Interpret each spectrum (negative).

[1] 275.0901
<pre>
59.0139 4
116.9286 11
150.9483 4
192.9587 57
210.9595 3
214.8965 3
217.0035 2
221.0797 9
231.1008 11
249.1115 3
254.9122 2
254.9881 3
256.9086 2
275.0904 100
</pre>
Ion formula C13H16NaO5-; adduct and structure open. Another ion of the same compound would help confirm this.

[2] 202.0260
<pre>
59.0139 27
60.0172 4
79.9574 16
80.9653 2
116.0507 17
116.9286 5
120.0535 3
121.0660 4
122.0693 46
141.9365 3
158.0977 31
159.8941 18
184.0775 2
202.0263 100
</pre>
Mass differences fit SO3 to 122.0693. No confident formula. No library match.

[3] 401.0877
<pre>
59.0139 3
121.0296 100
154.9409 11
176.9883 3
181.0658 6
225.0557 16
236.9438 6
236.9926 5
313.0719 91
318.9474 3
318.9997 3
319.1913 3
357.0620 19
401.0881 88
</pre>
Best ion formula, uncertain: C20H17O9-.
Fragment ions: m/z 121.0296 C7H5O2- | m/z 181.0658 C13H9O- | m/z 225.0557 C14H9O3- | m/z 313.0719 C17H13O6- | m/z 357.0620 C18H13O8- | m/z 401.0881 C20H17O9- precursor
Possible structures for C20H18O9 [M-H]- (probability): O=C(O)c1ccc(C(=O)OCCOC(=O)c2ccc(C(=O)OCCO)cc2)cc1, p=0.34 | O=C(O)c1ccc(C(=O)OCCOCCOC(=O)c2ccc(C(=O)O)cc2)cc1, p=0.08 | none of these, p=0.58

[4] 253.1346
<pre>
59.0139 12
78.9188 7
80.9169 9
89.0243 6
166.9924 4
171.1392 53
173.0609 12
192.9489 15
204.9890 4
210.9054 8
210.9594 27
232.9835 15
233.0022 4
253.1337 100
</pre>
Best ion formula, uncertain: C16H17N2O-. Possibly formed in the source. Much of the strong signal is not assigned to this ion.

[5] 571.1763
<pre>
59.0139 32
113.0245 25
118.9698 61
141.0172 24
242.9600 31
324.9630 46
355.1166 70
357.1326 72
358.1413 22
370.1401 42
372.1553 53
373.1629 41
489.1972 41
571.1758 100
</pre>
No confident formula. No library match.

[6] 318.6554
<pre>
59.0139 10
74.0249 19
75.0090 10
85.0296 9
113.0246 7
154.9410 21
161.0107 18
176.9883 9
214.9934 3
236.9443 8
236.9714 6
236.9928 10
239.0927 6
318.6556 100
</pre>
No confident formula. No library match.

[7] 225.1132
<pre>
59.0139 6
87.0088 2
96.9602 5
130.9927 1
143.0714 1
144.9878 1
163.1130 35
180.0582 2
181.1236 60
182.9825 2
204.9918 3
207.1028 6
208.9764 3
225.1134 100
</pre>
A weak lead: FA 12:3;O2, C12H18O4, [M-H]-.
Fragment ions: m/z 59.0139 C2H3O2- | m/z 163.1130 C11H15O- | m/z 181.1236 C11H17O2- | m/z 207.1028 C12H15O3- | m/z 225.1134 C12H17O4- precursor

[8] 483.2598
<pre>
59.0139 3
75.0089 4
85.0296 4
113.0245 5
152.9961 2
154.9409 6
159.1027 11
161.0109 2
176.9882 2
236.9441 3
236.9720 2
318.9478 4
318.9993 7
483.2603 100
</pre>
C25H39O9-; most likely C25H40O9 as [M-H]-. No structure assigned.

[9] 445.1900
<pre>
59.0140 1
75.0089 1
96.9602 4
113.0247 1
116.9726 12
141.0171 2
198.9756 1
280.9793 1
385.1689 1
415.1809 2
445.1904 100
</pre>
Mass differences fit CH2O to 415.1809. No confident formula. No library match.

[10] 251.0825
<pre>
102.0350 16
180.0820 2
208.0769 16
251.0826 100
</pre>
Tentatively phenytoin, O=C1NC(=O)C(c2ccccc2)(c2ccccc2)N1 or a related isomer (C15H12N2O2, [M-H]-).
Fragment ions: m/z 102.0350 C7H4N- | m/z 180.0820 C13H10N- | m/z 208.0769 C14H10NO- | m/z 251.0826 C15H11N2O2- precursor
Possible structures for C15H12N2O2 [M-H]- (probability): phenytoin, O=C1NC(=O)C(c2ccccc2)(c2ccccc2)N1, p=0.49 | Carbamazepine-10,11-epoxide, NC(=O)N1c2ccccc2C2OC2c2ccccc21, p=0.09 | 3-phenyl-3,4-dihydro-1H-benzo[e][1,4]diazepine-2,5-dione, OC1=NC(c2ccccc2)C(O)=Nc2ccccc21, p=0.07 | none of these, p=0.35

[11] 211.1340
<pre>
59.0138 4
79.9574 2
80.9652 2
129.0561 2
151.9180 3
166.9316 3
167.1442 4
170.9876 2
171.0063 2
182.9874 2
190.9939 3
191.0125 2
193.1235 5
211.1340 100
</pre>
Ion formula C12H19O3-; adduct and structure open.

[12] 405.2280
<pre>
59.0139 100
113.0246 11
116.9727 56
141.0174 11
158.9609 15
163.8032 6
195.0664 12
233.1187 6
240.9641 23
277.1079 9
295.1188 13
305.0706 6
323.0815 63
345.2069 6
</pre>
Ion formula C23H33O6-; adduct and structure open. Much of the strong signal is not assigned to this ion.

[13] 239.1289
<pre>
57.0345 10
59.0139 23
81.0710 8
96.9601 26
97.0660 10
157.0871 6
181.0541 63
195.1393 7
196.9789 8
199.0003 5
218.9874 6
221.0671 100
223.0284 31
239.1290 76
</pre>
No confident formula. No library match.

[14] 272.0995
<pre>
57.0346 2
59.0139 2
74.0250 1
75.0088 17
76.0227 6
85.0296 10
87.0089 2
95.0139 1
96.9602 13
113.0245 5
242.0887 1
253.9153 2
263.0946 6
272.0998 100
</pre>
Formula candidates: C9H22NO4S2- 0.11. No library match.

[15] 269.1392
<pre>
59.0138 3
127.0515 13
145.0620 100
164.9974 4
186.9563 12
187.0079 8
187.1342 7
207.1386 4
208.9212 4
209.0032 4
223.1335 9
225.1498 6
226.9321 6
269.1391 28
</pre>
Best ion formula, uncertain: C14H21O5-. Much of the strong signal is not assigned to this ion.

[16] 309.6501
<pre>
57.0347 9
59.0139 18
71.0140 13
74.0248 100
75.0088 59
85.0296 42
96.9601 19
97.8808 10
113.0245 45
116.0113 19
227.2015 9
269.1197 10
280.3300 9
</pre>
No confident formula. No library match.

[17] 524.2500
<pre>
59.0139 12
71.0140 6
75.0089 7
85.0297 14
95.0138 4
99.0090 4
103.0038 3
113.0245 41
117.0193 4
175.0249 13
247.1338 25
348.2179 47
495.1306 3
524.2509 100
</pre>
Best ion formula, uncertain: C26H38NO10-.
Fragment ions: m/z 59.0139 C2H3O2- | m/z 71.0140 C3H3O2- | m/z 75.0089 C2H3O3- | m/z 85.0297 C4H5O2- | m/z 95.0138 C5H3O2- | m/z 99.0090 C4H3O3- | m/z 103.0038 C3H3O4- | m/z 113.0245 C5H5O3- | m/z 117.0193 C4H5O4- | m/z 175.0249 C6H7O6- | m/z 247.1338 C15H19O3- | m/z 348.2179 C20H30NO4- | m/z 524.2509 C26H38NO10- precursor

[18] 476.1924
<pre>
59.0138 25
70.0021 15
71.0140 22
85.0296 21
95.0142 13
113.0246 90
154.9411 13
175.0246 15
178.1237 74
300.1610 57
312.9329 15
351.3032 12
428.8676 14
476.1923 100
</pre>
C24H30NO9-; most likely C24H31NO9 as [M-H]-. No structure assigned.
Fragment ions: m/z 59.0138 C2H3O2- | m/z 71.0140 C3H3O2- | m/z 85.0296 C4H5O2- | m/z 95.0142 C5H3O2- | m/z 113.0246 C5H5O3- | m/z 175.0246 C6H7O6- | m/z 178.1237 C11H16NO- | m/z 300.1610 C18H22NO3- | m/z 476.1923 C24H30NO9- precursor
Possible structures for C24H31NO9 [M-H]- (probability): CC(CCc1ccc(OC2OC(C(=O)O)C(O)C(O)C2O)cc1)NCC(O)c1ccc(O)cc1, p=0.17 | CC(CCc1ccc(O)cc1)NCCc1ccc(O)c(OC2OC(C(=O)O)C(O)C(O)C2O)c1, p=0.04 | none of these, p=0.79

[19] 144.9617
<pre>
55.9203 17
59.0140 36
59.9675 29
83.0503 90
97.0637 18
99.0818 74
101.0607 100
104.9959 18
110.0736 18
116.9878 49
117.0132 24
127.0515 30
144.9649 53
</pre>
No confident formula. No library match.

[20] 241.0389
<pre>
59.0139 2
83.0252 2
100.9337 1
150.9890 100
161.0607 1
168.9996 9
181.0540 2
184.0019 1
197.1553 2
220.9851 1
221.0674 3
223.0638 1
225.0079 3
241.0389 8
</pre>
Formula candidates: C7H13O7S- 0.58. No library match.

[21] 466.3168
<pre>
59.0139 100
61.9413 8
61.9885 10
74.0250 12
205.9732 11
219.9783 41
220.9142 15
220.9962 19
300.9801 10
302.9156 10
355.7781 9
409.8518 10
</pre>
No confident formula. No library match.

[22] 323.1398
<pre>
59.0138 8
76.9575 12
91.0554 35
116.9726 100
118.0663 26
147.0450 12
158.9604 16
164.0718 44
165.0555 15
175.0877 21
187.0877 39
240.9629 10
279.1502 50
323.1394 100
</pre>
C19H19N2O3-; most likely C19H20N2O3 as [M-H]-. No structure assigned.
Fragment ions: m/z 59.0138 C2H3O2- | m/z 91.0554 C7H7- | m/z 118.0663 C8H8N- | m/z 147.0450 C9H7O2- | m/z 164.0718 C9H10NO2- | m/z 165.0555 C9H9O3- | m/z 175.0877 C10H11N2O- | m/z 187.0877 C11H11N2O- | m/z 279.1502 C18H19N2O- | m/z 323.1394 C19H19N2O3- precursor
Possible structures for C19H20N2O3 [M-H]- (probability): O=C(O)C(Cc1ccccc1)NC(=O)C1Cc2ccccc2CN1, p=0.29 | O=C(CN1CCc2ccccc21)NC(Cc1ccccc1)C(=O)O, p=0.08 | none of these, p=0.63

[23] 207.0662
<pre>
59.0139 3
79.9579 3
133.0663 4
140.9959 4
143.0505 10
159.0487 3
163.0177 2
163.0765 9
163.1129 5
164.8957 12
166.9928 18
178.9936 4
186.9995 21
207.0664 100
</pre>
Ion formula C11H11O4-; adduct and structure open.

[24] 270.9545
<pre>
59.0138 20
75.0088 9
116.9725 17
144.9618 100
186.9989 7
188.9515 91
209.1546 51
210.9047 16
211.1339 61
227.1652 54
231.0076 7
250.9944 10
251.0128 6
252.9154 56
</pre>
No confident formula. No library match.

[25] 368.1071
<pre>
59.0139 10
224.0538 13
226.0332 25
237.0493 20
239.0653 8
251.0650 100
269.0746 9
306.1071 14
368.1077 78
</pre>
C19H18N3O3S-; most likely C19H19N3O3S as [M-H]-. No structure assigned.
Fragment ions: m/z 59.0139 C2H3O2- | m/z 224.0538 C14H10NS- | m/z 226.0332 C13H8NOS- | m/z 237.0493 C14H9N2S- | m/z 239.0653 C14H11N2S- | m/z 251.0650 C15H11N2S- | m/z 269.0746 C15H13N2OS- | m/z 306.1071 C18H16N3S- | m/z 368.1077 C19H18N3O3S- precursor
Possible structures for C19H19N3O3S [M-H]- (probability): O=C(O)C[N+]1([O-])CCN(C2=Nc3ccccc3Sc3ccccc32)CC1 (in silico), p=0.20 | none of these, p=0.80

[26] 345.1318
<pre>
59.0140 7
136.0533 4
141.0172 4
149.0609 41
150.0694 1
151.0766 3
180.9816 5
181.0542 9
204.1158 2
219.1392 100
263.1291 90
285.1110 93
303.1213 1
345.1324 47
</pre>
Mass differences fit C2H4O2 to 285.1110. Formula candidates: C17H20F3O4- 0.49. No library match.

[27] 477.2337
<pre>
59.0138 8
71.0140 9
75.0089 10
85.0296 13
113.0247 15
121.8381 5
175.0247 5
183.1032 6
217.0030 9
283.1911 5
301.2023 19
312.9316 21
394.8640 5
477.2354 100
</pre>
Best ion formula, uncertain: C22H37O11-.
Fragment ions: m/z 59.0138 C2H3O2- | m/z 71.0140 C3H3O2- | m/z 75.0089 C2H3O3- | m/z 85.0296 C4H5O2- | m/z 113.0247 C5H5O3- | m/z 175.0247 C6H7O6- | m/z 183.1032 C10H15O3- | m/z 283.1911 C16H27O4- | m/z 301.2023 C16H29O5- | m/z 477.2354 C22H37O11- precursor

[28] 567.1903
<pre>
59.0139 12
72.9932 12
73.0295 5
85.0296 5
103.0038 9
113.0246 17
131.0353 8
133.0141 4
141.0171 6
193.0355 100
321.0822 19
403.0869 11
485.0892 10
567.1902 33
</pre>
Formula candidates: C27H35O11S- 0.28. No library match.

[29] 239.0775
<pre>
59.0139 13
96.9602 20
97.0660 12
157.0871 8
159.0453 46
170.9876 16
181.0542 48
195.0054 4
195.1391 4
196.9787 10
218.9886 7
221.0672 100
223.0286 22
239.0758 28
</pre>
Best ion formula, uncertain: C8H15O8-.
